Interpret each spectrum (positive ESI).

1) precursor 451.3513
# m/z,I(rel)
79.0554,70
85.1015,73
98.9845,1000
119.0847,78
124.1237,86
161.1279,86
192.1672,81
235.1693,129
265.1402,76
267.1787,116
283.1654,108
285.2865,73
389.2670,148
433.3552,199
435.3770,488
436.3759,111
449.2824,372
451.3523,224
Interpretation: Fragments with one fitting formula: 119.0847 C9H11+, 85.1015 C6H13+. No formula scored well. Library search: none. Eluted at 7.4 min.

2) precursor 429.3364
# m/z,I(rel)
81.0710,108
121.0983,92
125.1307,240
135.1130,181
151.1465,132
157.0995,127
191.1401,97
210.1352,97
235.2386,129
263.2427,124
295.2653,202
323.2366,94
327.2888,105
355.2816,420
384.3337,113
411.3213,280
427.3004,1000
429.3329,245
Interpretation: Ion formula probably C28H45O3+. Some main peaks are unassigned, so the spectrum may be mixed. Eluted at 7.4 min.

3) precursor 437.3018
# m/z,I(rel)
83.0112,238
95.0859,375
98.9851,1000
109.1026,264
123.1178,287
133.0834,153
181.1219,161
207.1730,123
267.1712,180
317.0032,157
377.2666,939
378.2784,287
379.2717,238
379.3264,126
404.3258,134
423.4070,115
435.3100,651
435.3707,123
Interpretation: Fragments with one fitting formula: 95.0859 C7H11+. No formula scored well. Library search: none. Eluted at 7.4 min.

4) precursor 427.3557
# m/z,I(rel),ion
83.0501,94,
83.0841,143,
85.1010,102,C6H13+
119.0834,140,
134.0872,102,
139.0228,86,
165.0908,1000,C10H13O2+
173.1355,124,
205.1329,92,
227.1316,129,
246.1692,100,
269.1902,119,C19H25O+
279.2226,86,
299.2809,108,
322.3113,175,
347.2209,89,
425.3356,205,
427.3567,596,precursor
Interpretation: Ion formula probably C29H47O2+. (p = 0.60). Eluted at 7.5 min.

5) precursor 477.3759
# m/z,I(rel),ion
89.0597,98,
98.1054,40,
177.1131,28,
181.9609,27,
211.9880,29,
219.1376,34,
239.1436,45,
283.2626,1000,C18H35O2+
284.2665,165,
285.2645,51,
299.2449,32,
301.2862,30,
356.3322,41,
361.3305,31,
419.3268,50,
453.7622,40,
475.3382,110,
477.3779,34,precursor
Interpretation: Ion formula probably C26H53O7+. A better scan would help confirm this. (p = 0.56). Eluted at 7.6 min.
Structure candidates for C26H52O7 [M+H]+, most likely first: CCCCCCCCCCCCCCCC(=O)OCCOCCOCCOCCOCCO 0.35 | something else 0.65

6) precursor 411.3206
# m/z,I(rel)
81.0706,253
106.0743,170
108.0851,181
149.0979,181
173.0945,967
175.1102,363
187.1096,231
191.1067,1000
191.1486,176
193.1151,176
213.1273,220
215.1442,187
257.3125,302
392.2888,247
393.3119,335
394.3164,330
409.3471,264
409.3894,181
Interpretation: Fragments with one fitting formula: 81.0706 C6H9+. No formula scored well. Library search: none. Eluted at 7.7 min.

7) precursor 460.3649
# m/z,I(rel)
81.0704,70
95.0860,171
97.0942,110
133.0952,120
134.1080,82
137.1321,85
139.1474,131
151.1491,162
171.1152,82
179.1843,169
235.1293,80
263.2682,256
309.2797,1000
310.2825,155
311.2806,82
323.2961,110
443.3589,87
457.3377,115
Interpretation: Fragments with one fitting formula: 139.1474 C10H19+, 137.1321 C10H17+, 95.0860 C7H11+, 81.0704 C6H9+. Formula candidates: C25H50NO6+ (score 0.14, explains 52%). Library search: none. Eluted at 7.8 min.

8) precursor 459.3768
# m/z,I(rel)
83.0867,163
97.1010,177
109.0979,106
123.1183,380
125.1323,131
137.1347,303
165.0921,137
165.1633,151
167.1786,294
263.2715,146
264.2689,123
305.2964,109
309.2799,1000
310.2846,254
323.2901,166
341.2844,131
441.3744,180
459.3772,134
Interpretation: Fragments with one fitting formula: 167.1786 C12H23+, 165.1633 C12H21+, 125.1323 C9H17+, 97.1010 C7H13+. No formula scored well. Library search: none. Eluted at 7.8 min.

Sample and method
Source: Homo sapiens
Instrument: maXis impact HD
Preparation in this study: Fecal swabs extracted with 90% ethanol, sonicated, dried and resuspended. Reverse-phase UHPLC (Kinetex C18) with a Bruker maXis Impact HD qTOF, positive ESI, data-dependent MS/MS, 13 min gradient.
Material: stool (fecal swab)
Extract: 90% ethanol-water
Method: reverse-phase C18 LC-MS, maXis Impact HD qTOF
Dataset: American Gut Phase 1 - Metabolomics
Accession: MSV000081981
